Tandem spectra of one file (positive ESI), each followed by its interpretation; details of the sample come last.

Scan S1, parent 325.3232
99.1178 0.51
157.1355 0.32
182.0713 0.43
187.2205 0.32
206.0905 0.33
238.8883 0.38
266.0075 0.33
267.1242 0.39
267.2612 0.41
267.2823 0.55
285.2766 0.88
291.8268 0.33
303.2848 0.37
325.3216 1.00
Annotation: Fragments with one fitting formula: 99.1178 C7H15+. No formula scored well. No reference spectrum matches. RT 8.6 min.

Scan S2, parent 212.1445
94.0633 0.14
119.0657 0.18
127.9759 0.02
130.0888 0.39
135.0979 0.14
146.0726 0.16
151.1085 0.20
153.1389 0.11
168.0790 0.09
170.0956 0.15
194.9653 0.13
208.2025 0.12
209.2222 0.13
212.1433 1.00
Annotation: Ion formula probably C15H18N+. A better scan would help confirm this. RT 8.9 min.

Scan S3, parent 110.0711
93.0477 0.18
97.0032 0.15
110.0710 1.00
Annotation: The ion is C5H8N3+. A better scan would help confirm this. RT 8.8 min.

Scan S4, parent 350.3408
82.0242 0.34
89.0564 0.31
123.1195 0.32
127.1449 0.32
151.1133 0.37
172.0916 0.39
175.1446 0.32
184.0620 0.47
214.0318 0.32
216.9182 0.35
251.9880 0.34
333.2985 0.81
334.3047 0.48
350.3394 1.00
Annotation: Fragments with one fitting formula: 151.1133 C10H15O+. No formula scored well. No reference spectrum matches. RT 8.4 min.

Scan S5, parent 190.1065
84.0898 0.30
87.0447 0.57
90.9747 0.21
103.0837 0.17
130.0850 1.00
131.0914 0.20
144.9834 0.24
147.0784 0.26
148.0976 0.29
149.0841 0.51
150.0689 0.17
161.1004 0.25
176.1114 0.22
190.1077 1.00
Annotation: Ion formula probably C8H16NO4+. A better scan would help confirm this. RT 9.0 min.

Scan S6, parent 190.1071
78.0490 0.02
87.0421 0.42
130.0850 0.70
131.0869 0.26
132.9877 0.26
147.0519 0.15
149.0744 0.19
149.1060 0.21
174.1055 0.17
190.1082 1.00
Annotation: Ion formula probably C8H16NO4+. A better scan would help confirm this. RT 9.0 min.

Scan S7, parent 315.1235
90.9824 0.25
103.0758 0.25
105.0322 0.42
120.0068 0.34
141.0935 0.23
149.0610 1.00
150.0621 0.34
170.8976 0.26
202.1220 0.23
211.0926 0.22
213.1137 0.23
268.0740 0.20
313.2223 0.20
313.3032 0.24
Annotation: Tentatively Diethylene glycol dibenzoate, O=C(OCCOCCOC(=O)c1ccccc1)c1ccccc1 or a related isomer (C18H18O5, [M+H]+). Some main peaks are unassigned, so the spectrum may be mixed. RT 8.7 min.

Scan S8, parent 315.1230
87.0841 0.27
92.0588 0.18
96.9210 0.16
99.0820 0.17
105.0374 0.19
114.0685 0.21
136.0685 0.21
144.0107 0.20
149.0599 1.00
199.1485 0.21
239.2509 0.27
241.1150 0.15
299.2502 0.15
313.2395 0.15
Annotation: Ion formula probably C18H19O5+. A better scan would help confirm this. Some main peaks are unassigned, so the spectrum may be mixed. RT 8.8 min.

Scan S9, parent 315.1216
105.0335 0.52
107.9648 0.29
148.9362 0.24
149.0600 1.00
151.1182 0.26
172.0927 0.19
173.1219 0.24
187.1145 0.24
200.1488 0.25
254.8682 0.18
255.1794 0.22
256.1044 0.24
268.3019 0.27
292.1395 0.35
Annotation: Ion formula probably C18H19O5+. A better scan would help confirm this. Some main peaks are unassigned, so the spectrum may be mixed. RT 8.6 min.

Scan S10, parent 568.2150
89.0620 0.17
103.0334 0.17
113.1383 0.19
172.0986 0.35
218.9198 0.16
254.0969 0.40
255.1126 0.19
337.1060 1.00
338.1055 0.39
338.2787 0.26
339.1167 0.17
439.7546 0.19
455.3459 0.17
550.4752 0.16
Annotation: No formula scored well. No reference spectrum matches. RT 8.4 min.

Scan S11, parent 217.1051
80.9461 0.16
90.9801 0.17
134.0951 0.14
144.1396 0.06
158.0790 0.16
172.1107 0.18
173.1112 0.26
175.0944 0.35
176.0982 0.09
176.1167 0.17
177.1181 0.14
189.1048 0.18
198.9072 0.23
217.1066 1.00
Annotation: Mass differences fit C2H2O to 175.0944. No formula scored well. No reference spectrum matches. RT 8.8 min.

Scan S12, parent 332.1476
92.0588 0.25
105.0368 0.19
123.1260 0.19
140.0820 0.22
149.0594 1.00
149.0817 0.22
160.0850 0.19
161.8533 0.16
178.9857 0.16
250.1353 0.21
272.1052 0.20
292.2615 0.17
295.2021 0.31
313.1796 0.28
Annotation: Ion formula probably C18H22NO5+. A better scan would help confirm this. RT 8.5 min.

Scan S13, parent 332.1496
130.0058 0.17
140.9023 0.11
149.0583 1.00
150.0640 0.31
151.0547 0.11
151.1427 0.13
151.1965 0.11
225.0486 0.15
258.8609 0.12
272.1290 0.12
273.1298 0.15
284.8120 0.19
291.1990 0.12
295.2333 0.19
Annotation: Ion formula probably C18H22NO5+. Some main peaks are unassigned, so the spectrum may be mixed. RT 8.5 min.

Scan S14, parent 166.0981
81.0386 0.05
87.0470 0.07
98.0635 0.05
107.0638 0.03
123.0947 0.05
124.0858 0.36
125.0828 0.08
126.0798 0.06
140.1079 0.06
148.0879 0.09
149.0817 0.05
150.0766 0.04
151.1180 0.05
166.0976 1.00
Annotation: Ion C8H12N3O+, likely [M+H]+ of C8H11N3O; structure open. A better scan would help confirm this. RT 8.8 min.
Peak formulas, by exact mass: m/z 124.0858 C6H10N3+; m/z 148.0879 C8H10N3+; m/z 166.0976 C8H12N3O+ (precursor)
Chance of each structure for C8H11N3O [M+H]+: N-(2,5-dimethylpyrimidin-4-yl)acetamide, CC(=O)Nc1nc(C)ncc1C (in silico), p=0.06; N-(4,6-dimethylpyrimidin-2-yl)acetamide, CC(=O)Nc1nc(C)cc(C)n1, p=0.04; other, p=0.90

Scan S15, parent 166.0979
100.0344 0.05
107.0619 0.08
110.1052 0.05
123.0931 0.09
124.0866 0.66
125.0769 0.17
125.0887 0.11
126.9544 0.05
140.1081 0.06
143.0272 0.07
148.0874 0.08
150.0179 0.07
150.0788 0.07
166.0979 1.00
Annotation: Ion C8H12N3O+, likely [M+H]+ of C8H11N3O; structure open. A better scan would help confirm this. RT 8.8 min.
Peak formulas, by exact mass: m/z 107.0619 C6H7N2+; m/z 123.0931 C7H11N2+; m/z 124.0866 C6H10N3+; m/z 148.0874 C8H10N3+; m/z 166.0979 C8H12N3O+ (precursor)
Chance of each structure for C8H11N3O [M+H]+: N-(2,5-dimethylpyrimidin-4-yl)acetamide, CC(=O)Nc1nc(C)ncc1C (in silico), p=0.06; N-(4,6-dimethylpyrimidin-2-yl)acetamide, CC(=O)Nc1nc(C)cc(C)n1, p=0.04; other, p=0.90

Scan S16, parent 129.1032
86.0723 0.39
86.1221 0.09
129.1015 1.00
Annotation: Ion C6H13N2O+, likely [M+H]+ of C6H12N2O; structure open. A better scan would help confirm this. RT 8.8 min.
Chance of each structure for C6H12N2O [M+H]+: 4-Piperidinecarboxamide, NC(=O)C1CCNCC1, p=0.21; 1-morpholin-4-ylethenamine, C=C(N)N1CCOCC1, p=0.16; 1-morpholin-4-ylethanimine, CC(=N)N1CCOCC1, p=0.03; other, p=0.60

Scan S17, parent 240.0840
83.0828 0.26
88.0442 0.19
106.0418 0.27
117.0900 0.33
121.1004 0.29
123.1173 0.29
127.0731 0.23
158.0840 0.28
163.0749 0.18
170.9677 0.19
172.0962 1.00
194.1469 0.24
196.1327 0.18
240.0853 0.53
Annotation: No formula scored well. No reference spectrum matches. RT 8.4 min.

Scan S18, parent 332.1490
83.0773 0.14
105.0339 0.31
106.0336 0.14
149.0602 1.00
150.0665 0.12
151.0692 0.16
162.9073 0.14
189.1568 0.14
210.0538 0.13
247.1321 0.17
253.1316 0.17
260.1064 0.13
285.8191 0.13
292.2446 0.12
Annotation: Ion formula probably C18H22NO5+. RT 8.4 min.
Peak formulas, by exact mass: m/z 105.0339 C7H5O+; m/z 149.0602 C9H9O2+; m/z 247.1321 C15H19O3+; m/z 260.1064 C18H14NO+
Chance of each structure for C18H18O5 [M+NH4]+: Diethylene glycol dibenzoate, O=C(OCCOCCOC(=O)c1ccccc1)c1ccccc1, p=0.30; other, p=0.70

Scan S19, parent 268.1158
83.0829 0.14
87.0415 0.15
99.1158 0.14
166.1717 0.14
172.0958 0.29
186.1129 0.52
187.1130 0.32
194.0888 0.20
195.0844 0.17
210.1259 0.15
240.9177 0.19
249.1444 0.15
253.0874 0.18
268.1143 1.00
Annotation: Fragments with one fitting formula: 99.1158 C7H15+. No formula scored well. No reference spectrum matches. RT 8.6 min.

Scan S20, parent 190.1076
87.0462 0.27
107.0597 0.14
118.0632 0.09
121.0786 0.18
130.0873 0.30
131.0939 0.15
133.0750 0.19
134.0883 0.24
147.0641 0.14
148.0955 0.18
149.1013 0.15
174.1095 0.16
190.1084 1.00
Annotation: Ion formula probably C8H16NO4+. A better scan would help confirm this. RT 9.0 min.

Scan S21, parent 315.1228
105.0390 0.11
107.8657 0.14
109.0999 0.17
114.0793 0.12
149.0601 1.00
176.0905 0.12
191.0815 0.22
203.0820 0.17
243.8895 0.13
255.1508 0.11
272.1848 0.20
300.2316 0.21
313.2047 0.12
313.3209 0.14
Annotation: Ion formula probably C18H19O5+. A better scan would help confirm this. Some main peaks are unassigned, so the spectrum may be mixed. RT 8.5 min.

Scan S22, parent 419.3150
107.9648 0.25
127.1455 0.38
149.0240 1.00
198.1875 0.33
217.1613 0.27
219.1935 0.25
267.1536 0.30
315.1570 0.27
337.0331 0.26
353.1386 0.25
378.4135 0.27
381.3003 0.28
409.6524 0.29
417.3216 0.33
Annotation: Ion formula probably C26H43O4+. Some main peaks are unassigned, so the spectrum may be mixed. RT 8.9 min.

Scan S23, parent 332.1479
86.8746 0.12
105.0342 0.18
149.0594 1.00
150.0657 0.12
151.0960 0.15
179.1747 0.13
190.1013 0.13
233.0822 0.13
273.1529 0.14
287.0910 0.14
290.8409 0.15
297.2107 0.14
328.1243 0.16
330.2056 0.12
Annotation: Ion formula probably C18H22NO5+. A better scan would help confirm this. Some main peaks are unassigned, so the spectrum may be mixed. RT 8.5 min.

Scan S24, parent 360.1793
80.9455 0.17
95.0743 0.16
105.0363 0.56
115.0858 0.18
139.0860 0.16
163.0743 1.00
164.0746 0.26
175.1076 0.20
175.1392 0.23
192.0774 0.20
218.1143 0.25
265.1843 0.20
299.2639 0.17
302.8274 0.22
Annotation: Ion formula probably C20H26NO5+. Some main peaks are unassigned, so the spectrum may be mixed. RT 8.8 min.

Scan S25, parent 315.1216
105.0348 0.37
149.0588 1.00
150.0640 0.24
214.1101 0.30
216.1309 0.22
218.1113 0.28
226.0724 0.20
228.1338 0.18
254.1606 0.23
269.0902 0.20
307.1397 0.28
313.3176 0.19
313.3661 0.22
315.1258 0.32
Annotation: Ion formula probably C18H19O5+. A better scan would help confirm this. Some main peaks are unassigned, so the spectrum may be mixed. RT 8.5 min.

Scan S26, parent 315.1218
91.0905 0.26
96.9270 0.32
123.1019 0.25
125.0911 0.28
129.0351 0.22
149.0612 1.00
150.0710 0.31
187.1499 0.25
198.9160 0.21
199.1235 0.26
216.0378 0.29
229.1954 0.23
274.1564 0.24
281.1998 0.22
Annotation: Ion formula probably C18H19O5+. A better scan would help confirm this. Some main peaks are unassigned, so the spectrum may be mixed. RT 8.9 min.

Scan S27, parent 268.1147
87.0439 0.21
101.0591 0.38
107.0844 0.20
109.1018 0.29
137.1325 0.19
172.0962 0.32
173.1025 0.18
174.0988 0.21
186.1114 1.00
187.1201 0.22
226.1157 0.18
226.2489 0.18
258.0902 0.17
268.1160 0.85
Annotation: Fragments with one fitting formula: 109.1018 C8H13+, 87.0439 C4H7O2+. No formula scored well. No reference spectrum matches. RT 8.6 min.

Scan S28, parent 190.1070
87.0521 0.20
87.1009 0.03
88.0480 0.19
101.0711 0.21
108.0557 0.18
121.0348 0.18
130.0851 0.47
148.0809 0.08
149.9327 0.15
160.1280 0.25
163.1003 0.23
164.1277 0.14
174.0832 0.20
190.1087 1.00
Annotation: The ion is C8H16NO4+. A better scan would help confirm this. RT 8.4 min.

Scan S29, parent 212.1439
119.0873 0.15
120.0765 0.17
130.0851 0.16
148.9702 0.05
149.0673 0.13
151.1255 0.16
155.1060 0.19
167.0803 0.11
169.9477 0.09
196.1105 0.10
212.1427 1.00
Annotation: Ion formula probably C15H18N+. A better scan would help confirm this. RT 9.0 min.

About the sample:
Source: Homo sapiens
MS platform: maXis (Bruker Daltonics maXis series)
Preparation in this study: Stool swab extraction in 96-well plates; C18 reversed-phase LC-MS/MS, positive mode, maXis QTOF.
Material: human stool
Data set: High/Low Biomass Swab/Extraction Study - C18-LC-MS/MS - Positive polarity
